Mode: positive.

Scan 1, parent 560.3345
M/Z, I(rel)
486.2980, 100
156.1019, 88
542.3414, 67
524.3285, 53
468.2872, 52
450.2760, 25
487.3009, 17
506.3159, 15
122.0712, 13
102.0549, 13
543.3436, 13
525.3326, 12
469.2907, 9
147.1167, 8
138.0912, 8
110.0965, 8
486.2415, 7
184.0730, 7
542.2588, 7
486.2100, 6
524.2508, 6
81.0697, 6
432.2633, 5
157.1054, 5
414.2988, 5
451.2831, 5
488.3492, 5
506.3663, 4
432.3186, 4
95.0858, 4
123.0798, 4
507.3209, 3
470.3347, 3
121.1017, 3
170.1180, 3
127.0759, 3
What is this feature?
Low-mass fragments fit 156.1019 C8H14NO2+, 147.1167 C11H15+, 138.0912 C8H12NO+, 122.0712 C6H8N3+, 110.0965 C7H12N+, 102.0549 C4H8NO2+, 81.0697 C6H9+. RT 698 s.

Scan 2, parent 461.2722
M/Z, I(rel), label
389.2508, 100, C18H38NaO7+
461.2718, 54, precursor
390.2543, 14, 
What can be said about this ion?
Likely formula C21H42O9 ([M+Na]+, ion C21H42NaO9+). RT 699 s.
Possible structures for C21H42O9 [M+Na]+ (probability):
CC(O)COC(C)COC(C)COC(C)COC(C)COC(C)COCCC(=O)O (24%)
CC(O)COC(C)COC(C)COC(C)COC(C)COC(C)COC(C)C(=O)O (in silico) (11%)
something else (65%)

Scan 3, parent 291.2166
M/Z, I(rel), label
57.0334, 100, C3H5O+
115.0754, 39, C6H11O2+
59.0490, 38, C3H7O+
157.1225, 21, C9H17O2+
81.0698, 17, C6H9+
99.0803, 17, C6H11O+
97.0647, 13, C6H9O+
117.0912, 7, C6H13O2+
75.0439, 6, C3H7O2+
69.0702, 4, 
217.1237, 3, 
231.1028, 3, 
273.1512, 3, 
189.0910, 3, 
199.1135, 3, 
231.1399, 3, 
273.1882, 2, 
53.0020, 2, 
185.1324, 2, 
185.0970, 2, 
79.0545, 2, 
171.1172, 2, 
217.0875, 2, 
245.1191, 2, 
249.0939, 2, 
Annotation?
[M+H]+ of C15H30O5; a weak lead is C=CCOCC(C)OCC(C)OCC(C)OCC(C)O or something close to it. RT 699 s.
Possible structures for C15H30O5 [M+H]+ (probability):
C=CCOCC(C)OCC(C)OCC(C)OCC(C)O (40%)
2-[2-[2-(2-prop-2-enoxypropoxy)propoxy]propoxy]propan-1-ol, C=CCOC(C)COC(C)COC(C)COC(C)CO (18%)
something else (42%)

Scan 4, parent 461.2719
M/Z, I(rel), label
389.2510, 100, C18H38NaO7+
461.2718, 52, precursor
390.2544, 16, 
389.2096, 6, 
389.1885, 5, 
What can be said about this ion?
Likely formula C21H42O9 ([M+Na]+, ion C21H42NaO9+). RT 700 s.
Possible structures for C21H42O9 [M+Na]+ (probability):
CC(O)COC(C)COC(C)COC(C)COC(C)COC(C)COCCC(=O)O (24%)
CC(O)COC(C)COC(C)COC(C)COC(C)COC(C)COC(C)C(=O)O (in silico) (11%)
something else (65%)

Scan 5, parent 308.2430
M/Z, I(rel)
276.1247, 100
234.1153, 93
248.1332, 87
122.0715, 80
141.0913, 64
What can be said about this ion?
Ion formula probably C15H34NO5+. Another ion of the same compound would help confirm this. RT 700 s.

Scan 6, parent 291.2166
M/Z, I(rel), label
57.0333, 100, C3H5O+
115.0753, 44, C6H11O2+
59.0490, 44, C3H7O+
157.1225, 20, C9H17O2+
81.0697, 19, C6H9+
99.0802, 18, C6H11O+
97.0647, 15, C6H9O+
117.0911, 8, C6H13O2+
75.0440, 8, C3H7O2+
69.0694, 4, C5H9+
231.1377, 4, 
231.1012, 4, 
273.1851, 3, 
213.1268, 3, 
133.1011, 3, 
245.1528, 3, 
199.1112, 3, 
147.0804, 3, 
189.0897, 3, 
119.0851, 3, 
79.0538, 2, 
157.1000, 2, 
203.1411, 2, 
245.1156, 2, 
53.0015, 2, 
Identity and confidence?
[M+H]+ of C15H30O5; a weak lead is C=CCOCC(C)OCC(C)OCC(C)OCC(C)O or something close to it. RT 701 s.
Possible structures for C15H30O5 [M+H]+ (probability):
C=CCOCC(C)OCC(C)OCC(C)OCC(C)O (40%)
2-[2-[2-(2-prop-2-enoxypropoxy)propoxy]propoxy]propan-1-ol, C=CCOC(C)COC(C)COC(C)COC(C)CO (18%)
something else (42%)

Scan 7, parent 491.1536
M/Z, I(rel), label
227.0524, 100, C8H12NaO6+
491.1606, 40, 
193.0494, 38, C10H9O4+
149.0235, 32, C8H5O3+
325.1261, 28, C14H22NaO7+
281.1021, 24, C14H17O6+
189.1235, 24, 
393.1540, 14, C20H25O8+
393.1182, 14, C19H21O9+
172.0963, 13, 
375.1455, 11, 
341.0672, 11, 
429.1251, 11, 
129.0517, 11, C4H10NaO3+
385.0955, 10, 
156.1013, 9, 
Which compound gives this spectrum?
Likely formula C22H28O11 ([M+Na]+, ion C22H28NaO11+). This scan alone may not settle the call. RT 706 s.

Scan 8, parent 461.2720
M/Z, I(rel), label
389.2509, 100, C18H38NaO7+
461.2719, 50, precursor
390.2542, 15, 
389.2065, 3, 
389.1882, 3, 
Annotation?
Likely formula C21H42O9 ([M+Na]+, ion C21H42NaO9+). RT 708 s.
Possible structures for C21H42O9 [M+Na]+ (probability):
CC(O)COC(C)COC(C)COC(C)COC(C)COC(C)COCCC(=O)O (24%)
CC(O)COC(C)COC(C)COC(C)COC(C)COC(C)COC(C)C(=O)O (in silico) (11%)
something else (65%)

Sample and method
Source given for the study: environmental samples
Instrument: Q Exactive
Preparation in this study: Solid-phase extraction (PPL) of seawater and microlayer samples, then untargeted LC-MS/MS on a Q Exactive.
Sample metadata: extract: solid-phase extraction (PPL); setting: seaspray mesocosm; material: total organic matter
Project: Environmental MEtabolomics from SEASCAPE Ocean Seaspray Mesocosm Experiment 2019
